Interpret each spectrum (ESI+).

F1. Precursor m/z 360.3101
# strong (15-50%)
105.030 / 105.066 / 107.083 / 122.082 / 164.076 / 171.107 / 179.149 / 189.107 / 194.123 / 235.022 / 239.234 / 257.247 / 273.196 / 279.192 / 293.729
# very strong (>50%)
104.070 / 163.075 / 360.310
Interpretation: Ion formula probably C20H42NO4+. RT 359 s.

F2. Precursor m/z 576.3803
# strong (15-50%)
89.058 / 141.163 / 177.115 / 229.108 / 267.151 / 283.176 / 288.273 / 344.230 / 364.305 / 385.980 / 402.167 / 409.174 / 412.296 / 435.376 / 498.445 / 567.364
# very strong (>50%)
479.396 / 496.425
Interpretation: Losses from the precursor: SO3 to 496.425. Low-mass fragments fit 141.163 C10H21+. No formula scored well. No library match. RT 438 s.

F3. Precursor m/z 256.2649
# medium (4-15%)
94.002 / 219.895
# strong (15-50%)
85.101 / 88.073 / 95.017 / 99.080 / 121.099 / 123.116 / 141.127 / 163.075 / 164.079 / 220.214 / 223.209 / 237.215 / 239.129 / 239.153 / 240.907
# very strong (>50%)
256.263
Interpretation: Ion formula probably C16H34NO+. This scan alone may not settle the call. Some main peaks are unassigned, so the spectrum may be mixed. RT 438 s.

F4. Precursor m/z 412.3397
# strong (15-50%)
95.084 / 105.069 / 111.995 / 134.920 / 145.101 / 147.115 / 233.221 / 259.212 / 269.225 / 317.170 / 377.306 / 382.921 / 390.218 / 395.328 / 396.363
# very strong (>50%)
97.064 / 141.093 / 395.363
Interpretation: Ion formula probably C24H46NO4+. This scan alone may not settle the call. Some main peaks are unassigned, so the spectrum may be mixed. RT 490 s.

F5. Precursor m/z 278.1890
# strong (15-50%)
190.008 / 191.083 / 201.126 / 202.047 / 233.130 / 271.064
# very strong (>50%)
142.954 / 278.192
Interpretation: Ion formula probably C20H24N+. This scan alone may not settle the call. Some main peaks are unassigned, so the spectrum may be mixed. RT 503 s.

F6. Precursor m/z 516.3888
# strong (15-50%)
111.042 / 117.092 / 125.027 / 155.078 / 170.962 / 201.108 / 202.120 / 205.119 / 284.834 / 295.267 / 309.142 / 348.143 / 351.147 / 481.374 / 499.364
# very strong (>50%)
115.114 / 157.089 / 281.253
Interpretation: Losses from the precursor: NH3 to 499.364. Low-mass fragments fit 117.092 C6H13O2+. No formula scored well. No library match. RT 511 s.

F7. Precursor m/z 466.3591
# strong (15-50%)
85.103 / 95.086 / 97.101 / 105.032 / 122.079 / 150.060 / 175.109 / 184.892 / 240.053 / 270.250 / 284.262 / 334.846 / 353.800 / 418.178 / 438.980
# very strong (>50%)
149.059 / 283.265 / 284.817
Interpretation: Low-mass fragments fit 97.101 C7H13+, 95.086 C7H11+. No formula scored well. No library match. RT 542 s.

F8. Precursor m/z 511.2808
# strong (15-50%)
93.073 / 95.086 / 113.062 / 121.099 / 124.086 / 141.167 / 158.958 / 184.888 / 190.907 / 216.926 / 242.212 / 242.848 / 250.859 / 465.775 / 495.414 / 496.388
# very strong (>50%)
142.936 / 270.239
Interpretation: Low-mass fragments fit 95.086 C7H11+. No formula scored well. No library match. RT 557 s.

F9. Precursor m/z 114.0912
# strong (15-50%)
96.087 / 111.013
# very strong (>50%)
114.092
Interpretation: Ion formula probably C6H12NO+. This scan alone may not settle the call. RT 559 s.

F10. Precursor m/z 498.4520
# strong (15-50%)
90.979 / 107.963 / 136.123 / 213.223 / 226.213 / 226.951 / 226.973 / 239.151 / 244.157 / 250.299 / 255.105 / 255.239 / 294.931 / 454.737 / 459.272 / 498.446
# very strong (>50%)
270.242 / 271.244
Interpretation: Ion formula probably C30H60NO4+. Some main peaks are unassigned, so the spectrum may be mixed. RT 569 s.

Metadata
Organism: Homo sapiens
Instrument: maXis
Study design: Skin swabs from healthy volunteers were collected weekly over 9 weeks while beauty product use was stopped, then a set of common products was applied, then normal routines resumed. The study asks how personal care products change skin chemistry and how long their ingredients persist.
Run details: clinical group: healthy; time: week 9; treatment: personal products resumed; material: skin swab, Face; method: C18 positive ESI, maXis Q-TOF
Dataset: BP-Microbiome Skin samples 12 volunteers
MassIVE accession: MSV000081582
